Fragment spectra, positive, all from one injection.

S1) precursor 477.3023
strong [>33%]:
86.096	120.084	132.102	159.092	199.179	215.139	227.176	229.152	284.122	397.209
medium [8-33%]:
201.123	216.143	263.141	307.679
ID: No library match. No formula scored well. By mass alone: 132.102 C6H14NO2+, 86.096 C5H12N+. Retention time: 234 s.

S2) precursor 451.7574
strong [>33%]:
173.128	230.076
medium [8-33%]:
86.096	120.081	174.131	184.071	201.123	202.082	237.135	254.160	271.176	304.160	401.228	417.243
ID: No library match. No formula scored well. By mass alone: 173.128 C8H17N2O2+, 120.081 C8H10N+, 86.096 C5H12N+. Retention time: 235 s.

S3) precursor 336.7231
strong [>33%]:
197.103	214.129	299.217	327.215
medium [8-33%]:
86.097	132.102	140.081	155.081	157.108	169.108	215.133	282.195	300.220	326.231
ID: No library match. No formula scored well. By mass alone: 132.102 C6H14NO2+, 86.097 C5H12N+. Retention time: 235 s.

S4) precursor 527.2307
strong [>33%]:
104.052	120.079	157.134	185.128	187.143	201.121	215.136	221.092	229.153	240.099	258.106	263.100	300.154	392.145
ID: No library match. No formula scored well. Retention time: 235 s.

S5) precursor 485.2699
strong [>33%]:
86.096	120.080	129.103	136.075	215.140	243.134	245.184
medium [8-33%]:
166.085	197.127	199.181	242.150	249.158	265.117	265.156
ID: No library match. No formula scored well. By mass alone: 136.075 C8H10NO+, 120.080 C8H10N+, 86.096 C5H12N+. Retention time: 236 s.

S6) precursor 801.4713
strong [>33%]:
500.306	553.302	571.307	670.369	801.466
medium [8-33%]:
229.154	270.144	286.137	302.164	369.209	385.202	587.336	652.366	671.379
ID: Ion formula probably C36H65N8O12+. Retention time: 237 s.
Assigned peaks: 801.466 C36H65N8O12+ precursor | 670.369 C34H50N6O8+• | 571.307 C25H43N6O9+ | 369.209 C12H29N6O7+ | 302.164 C20H20N3+ | 286.137 C10H18N6O4+• | 270.144 C12H20N3O4+ | 229.154 C11H21N2O3+

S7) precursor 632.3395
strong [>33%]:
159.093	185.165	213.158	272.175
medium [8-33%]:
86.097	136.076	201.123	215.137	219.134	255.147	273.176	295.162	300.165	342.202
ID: Ion formula probably C30H46N7O8+. Retention time: 237 s.
Assigned peaks: 272.175 C16H22N3O+ | 255.147 C14H17N5+• | 219.134 C10H15N6+ | 201.123 C9H17N2O3+ | 185.165 C10H21N2O+ | 136.076 C8H10NO+ | 86.097 C5H12N+

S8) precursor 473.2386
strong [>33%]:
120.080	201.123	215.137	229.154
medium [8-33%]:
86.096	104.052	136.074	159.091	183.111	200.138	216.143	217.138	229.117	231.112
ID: Likely formula C24H32N4O6 ([M+H]+, ion C24H33N4O6+). Retention time: 238 s.
Possible structures (probability): CC(C)C(NC(=O)C1CCCN1C(=O)C(Cc1ccccc1)NC(=O)C1CCC(=O)N1)C(=O)O as [M+H]+ (in silico) 0.17 | CC(C)C(NC(=O)C1CCCN1C(=O)C(Cc1ccccc1)NC(=O)C(N)CCC(=O)O)C(=O)O as [M+H-H2O]+ (in silico) 0.03 | not listed 0.80
Assigned peaks: 231.112 C13H15N2O2+ | 229.154 C11H21N2O3+ | 229.117 C10H17N2O4+ | 201.123 C9H17N2O3+ | 200.138 C9H18N3O2+ | 159.091 C10H11N2+ | 120.080 C8H10N+ | 86.096 C5H12N+

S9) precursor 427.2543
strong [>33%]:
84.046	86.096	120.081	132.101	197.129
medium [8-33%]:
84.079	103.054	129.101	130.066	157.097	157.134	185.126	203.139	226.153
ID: Ion formula probably C20H35N4O6+. A better scan would help confirm this. Retention time: 241 s.
Assigned peaks: 203.139 C9H19N2O3+ | 157.134 C8H17N2O+ | 157.097 C7H13N2O2+ | 132.101 C6H14NO2+ | 129.101 C6H13N2O+ | 120.081 C8H10N+ | 103.054 C8H7+ | 86.096 C5H12N+

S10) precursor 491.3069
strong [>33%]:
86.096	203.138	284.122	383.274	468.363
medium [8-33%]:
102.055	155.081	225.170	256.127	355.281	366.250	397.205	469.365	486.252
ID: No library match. No formula scored well. By mass alone: 155.081 C7H11N2O2+, 102.055 C4H8NO2+, 86.096 C5H12N+. Retention time: 243 s.

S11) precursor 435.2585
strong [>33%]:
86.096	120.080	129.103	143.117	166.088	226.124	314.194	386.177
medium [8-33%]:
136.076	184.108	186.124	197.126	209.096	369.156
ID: Likely formula C22H34N4O5 ([M+H]+, ion C22H35N4O5+). Class: Polypeptides. A better scan would help confirm this. Retention time: 244 s.
Assigned peaks: 209.096 C15H13O+ | 186.124 C8H16N3O2+ | 184.108 C8H14N3O2+ | 143.117 C7H15N2O+ | 129.103 C6H13N2O+ | 120.080 C8H10N+ | 86.096 C5H12N+

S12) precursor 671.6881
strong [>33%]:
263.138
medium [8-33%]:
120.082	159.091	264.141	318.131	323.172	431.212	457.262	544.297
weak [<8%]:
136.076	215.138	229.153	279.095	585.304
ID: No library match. No formula scored well. By mass alone: 159.091 C10H11N2+, 136.076 C8H10NO+. Retention time: 245 s.

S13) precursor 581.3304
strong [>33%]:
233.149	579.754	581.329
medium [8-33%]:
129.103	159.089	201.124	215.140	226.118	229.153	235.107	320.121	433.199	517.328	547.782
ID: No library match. No formula scored well. Retention time: 245 s.

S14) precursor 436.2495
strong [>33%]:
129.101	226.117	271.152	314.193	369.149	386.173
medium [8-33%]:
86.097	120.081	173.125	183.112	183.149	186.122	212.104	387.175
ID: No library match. No formula scored well. By mass alone: 86.097 C5H12N+. Retention time: 245 s.

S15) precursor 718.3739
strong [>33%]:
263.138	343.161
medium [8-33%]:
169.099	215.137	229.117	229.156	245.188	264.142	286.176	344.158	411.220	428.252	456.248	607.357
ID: Likely formula C34H51N7O10 ([M+H]+, ion C34H52N7O10+). Retention time: 245 s.
Assigned peaks: 456.248 C25H34N3O5+ | 263.138 C14H19N2O3+ | 245.188 C15H23N3+• | 229.156 C14H19N3+• | 229.117 C10H17N2O4+

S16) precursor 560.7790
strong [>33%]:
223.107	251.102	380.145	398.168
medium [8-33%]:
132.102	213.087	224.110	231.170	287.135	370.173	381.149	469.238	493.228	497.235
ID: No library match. No formula scored well. By mass alone: 132.102 C6H14NO2+. Retention time: 246 s.

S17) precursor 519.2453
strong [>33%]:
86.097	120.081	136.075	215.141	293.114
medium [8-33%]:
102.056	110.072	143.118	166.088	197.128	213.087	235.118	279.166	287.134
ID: Ion formula probably C25H35N4O8+. A better scan would help confirm this. Retention time: 247 s.
Assigned peaks: 287.134 C11H19N4O5+ | 279.166 C10H23N4O5+ | 215.141 C13H17N3+• | 213.087 C9H13N2O4+ | 197.128 C10H17N2O2+ | 143.118 C7H15N2O+ | 136.075 C8H10NO+ | 120.081 C8H10N+ | 110.072 C5H8N3+ | 86.097 C5H12N+

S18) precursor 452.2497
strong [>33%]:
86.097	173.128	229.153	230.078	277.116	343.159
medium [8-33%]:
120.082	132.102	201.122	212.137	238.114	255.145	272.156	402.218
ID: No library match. No formula scored well. By mass alone: 173.128 C8H17N2O2+, 132.102 C6H14NO2+. Retention time: 247 s.

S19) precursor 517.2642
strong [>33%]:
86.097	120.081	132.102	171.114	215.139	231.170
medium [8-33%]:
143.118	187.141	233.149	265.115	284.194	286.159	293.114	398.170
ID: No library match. No formula scored well. By mass alone: 143.118 C7H15N2O+, 132.102 C6H14NO2+. Retention time: 248 s.

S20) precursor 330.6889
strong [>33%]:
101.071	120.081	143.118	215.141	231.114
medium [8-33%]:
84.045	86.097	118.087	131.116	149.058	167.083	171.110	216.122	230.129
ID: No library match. No formula scored well. Retention time: 248 s.

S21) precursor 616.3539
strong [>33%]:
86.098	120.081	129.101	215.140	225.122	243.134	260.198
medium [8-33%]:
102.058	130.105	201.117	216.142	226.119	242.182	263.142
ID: Likely formula C28H49N5O10 ([M+H]+, ion C28H50N5O10+). A better scan would help confirm this. Retention time: 248 s.
Assigned peaks: 263.142 C19H19O+ | 226.119 C12H18O4+• | 225.122 C11H17N2O3+ | 129.101 C6H13N2O+ | 120.081 C8H10N+

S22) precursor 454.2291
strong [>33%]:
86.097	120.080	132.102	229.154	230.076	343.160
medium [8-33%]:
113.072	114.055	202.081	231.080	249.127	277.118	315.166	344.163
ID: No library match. No formula scored well. By mass alone: 132.102 C6H14NO2+, 120.080 C8H10N+, 114.055 C5H8NO2+. Retention time: 249 s.

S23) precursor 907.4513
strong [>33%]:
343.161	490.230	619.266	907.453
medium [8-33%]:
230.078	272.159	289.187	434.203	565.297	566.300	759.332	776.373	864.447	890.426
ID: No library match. No formula scored well. Losses from the precursor: NH3 to 890.426, HNCO to 864.447. Retention time: 249 s.

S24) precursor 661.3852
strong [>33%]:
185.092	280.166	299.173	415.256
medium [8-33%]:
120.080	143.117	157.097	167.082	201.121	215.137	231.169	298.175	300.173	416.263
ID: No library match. No formula scored well. By mass alone: 157.097 C7H13N2O2+, 143.117 C7H15N2O+, 120.080 C8H10N+. Retention time: 250 s.

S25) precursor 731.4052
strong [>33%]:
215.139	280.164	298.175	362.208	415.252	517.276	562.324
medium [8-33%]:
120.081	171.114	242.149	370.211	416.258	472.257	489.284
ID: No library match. No formula scored well. By mass alone: 120.081 C8H10N+. Retention time: 250 s.

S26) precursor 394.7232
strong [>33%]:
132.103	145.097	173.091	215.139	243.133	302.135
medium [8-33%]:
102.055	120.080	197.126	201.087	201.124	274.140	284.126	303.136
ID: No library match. No formula scored well. By mass alone: 173.091 C7H13N2O3+, 145.097 C6H13N2O2+, 120.080 C8H10N+, 102.055 C4H8NO2+. Retention time: 251 s.

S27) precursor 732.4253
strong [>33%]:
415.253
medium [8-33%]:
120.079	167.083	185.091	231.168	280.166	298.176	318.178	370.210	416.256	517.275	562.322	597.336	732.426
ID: Likely formula C36H57N7O9 ([M+H]+, ion C36H58N7O9+). Retention time: 252 s.
Assigned peaks: 732.426 C36H58N7O9+ precursor | 597.336 C31H45N6O6+ | 562.322 C28H44N5O7+ | 517.275 C25H37N6O6+ | 415.253 C19H35N4O6+ | 280.166 C14H22N3O3+ | 185.091 C8H13N2O3+

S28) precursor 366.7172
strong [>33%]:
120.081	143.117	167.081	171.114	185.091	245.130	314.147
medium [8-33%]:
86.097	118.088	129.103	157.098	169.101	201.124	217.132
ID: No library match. No formula scored well. By mass alone: 143.117 C7H15N2O+, 86.097 C5H12N+. Retention time: 256 s.

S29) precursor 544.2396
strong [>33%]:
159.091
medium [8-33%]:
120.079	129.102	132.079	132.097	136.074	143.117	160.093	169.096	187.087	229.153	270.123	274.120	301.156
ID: Ion formula probably C26H34N5O8+. A better scan would help confirm this. Retention time: 256 s.
Assigned peaks: 301.156 C20H19N3+• | 270.123 C15H16N3O2+ | 229.153 C11H21N2O3+ | 187.087 C11H11N2O+ | 169.096 C6H11N5O+• | 159.091 C10H11N2+ | 143.117 C7H15N2O+ | 136.074 C6H8N4+• | 129.102 C6H13N2O+

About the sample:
Source: Homo sapiens
Mass spectrometer: maXis
Method: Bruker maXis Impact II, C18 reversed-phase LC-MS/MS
Material: sputum
Clinical group: cystic fibrosis
Extract: ethyl acetate and methanol
Data set: Longitudinal CF Sputum Samples
Repository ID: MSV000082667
